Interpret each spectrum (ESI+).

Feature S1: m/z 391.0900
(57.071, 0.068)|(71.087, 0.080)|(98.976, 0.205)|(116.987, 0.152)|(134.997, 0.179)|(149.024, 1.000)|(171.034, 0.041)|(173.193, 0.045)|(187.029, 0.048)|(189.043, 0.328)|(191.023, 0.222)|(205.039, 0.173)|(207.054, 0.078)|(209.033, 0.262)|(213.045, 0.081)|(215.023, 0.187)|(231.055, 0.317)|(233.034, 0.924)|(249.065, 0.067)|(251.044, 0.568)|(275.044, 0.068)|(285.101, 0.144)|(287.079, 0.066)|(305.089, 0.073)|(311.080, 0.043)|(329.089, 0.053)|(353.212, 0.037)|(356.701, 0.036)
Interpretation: Likely calcium adduct ion: CaC14H23O10+. tR 7.0 min.

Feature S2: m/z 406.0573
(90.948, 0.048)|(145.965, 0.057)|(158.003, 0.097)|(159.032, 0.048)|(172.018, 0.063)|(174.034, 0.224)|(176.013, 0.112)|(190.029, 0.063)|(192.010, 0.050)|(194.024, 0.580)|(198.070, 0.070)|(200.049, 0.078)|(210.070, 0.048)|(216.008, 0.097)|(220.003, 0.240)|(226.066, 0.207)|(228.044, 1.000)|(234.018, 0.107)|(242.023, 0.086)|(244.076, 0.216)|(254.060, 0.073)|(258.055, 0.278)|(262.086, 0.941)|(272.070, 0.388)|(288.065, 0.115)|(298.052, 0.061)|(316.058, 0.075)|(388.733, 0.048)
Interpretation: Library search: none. Tentative formulas, best first: C13H16N3O10S+ (100% of fragment height). tR 7.1 min.

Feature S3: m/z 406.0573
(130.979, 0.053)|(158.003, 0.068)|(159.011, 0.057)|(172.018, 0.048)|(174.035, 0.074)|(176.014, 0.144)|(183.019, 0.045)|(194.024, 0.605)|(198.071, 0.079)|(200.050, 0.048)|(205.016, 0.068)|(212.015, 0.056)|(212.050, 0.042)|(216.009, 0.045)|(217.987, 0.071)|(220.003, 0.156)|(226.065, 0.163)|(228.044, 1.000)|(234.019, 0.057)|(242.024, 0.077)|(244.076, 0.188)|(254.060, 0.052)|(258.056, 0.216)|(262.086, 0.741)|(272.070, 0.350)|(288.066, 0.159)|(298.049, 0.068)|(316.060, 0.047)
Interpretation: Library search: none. Tentative formulas, best first: C13H16N3O10S+ (100% of fragment height). tR 7.0 min.

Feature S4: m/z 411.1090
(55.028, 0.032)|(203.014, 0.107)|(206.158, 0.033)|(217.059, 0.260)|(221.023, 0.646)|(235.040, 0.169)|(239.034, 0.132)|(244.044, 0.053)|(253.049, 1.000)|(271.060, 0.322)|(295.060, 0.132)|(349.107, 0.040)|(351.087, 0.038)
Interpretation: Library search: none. Tentative formulas, best first: C14H23N2O10S+ (97% of fragment height); C16H20N4O7P+ (97% of fragment height). tR 7.1 min.

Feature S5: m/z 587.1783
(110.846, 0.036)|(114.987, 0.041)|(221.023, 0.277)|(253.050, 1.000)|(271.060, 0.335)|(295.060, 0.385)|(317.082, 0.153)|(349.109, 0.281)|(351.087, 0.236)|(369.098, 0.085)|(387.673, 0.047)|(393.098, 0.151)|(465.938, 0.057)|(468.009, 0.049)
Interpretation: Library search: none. Tentative formulas, best first: C29H31O13+ (82% of fragment height); C27H32NaO13+ (82% of fragment height). The first would be C29H30O13 as [M+H]+. Assuming C29H31O13+: assigned ions: 393.098 C22H17O7+, 369.098 C20H17O7+, 351.087 C20H15O6+, 349.109 C21H17O5+, 317.082 C20H13O4+, 295.060 C17H11O5+, 271.060 C15H11O5+, 253.050 C15H9O4+. tR 7.0 min.

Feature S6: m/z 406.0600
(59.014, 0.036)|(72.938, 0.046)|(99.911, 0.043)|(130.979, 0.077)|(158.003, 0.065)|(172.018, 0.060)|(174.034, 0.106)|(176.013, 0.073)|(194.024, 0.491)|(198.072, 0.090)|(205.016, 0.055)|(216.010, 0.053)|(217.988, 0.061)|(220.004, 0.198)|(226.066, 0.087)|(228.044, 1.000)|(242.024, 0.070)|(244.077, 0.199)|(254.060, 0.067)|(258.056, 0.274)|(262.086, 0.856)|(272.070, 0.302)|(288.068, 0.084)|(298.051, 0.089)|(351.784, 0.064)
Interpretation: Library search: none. Tentative formulas, best first: C18H16NO8S+ (97% of fragment height). tR 7.1 min.

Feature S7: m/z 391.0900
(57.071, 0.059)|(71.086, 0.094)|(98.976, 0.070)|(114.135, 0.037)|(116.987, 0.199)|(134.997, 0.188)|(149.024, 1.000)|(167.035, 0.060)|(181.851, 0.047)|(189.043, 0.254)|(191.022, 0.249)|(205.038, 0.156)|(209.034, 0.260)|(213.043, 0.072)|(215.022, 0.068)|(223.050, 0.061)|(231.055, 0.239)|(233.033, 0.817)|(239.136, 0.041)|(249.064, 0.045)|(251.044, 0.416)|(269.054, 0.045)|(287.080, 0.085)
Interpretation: Likely calcium adduct ion: CaC14H23O10+. tR 7.1 min.

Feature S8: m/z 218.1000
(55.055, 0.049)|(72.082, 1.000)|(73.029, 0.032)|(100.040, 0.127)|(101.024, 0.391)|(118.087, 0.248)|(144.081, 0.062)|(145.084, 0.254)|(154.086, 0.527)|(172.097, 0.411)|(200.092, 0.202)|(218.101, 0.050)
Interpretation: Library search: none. No confident formula. By mass alone: 144.081 C10H10N+, 118.087 C5H12NO2+, 72.082 C4H10N+. tR 7.1 min.

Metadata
Source: Streptomyces coelicolor
Acquired on: Diones UltiMate 3000
Preparation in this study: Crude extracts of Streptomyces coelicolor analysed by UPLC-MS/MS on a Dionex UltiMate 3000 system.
Data set: Streptomyces data August 2019
Accession: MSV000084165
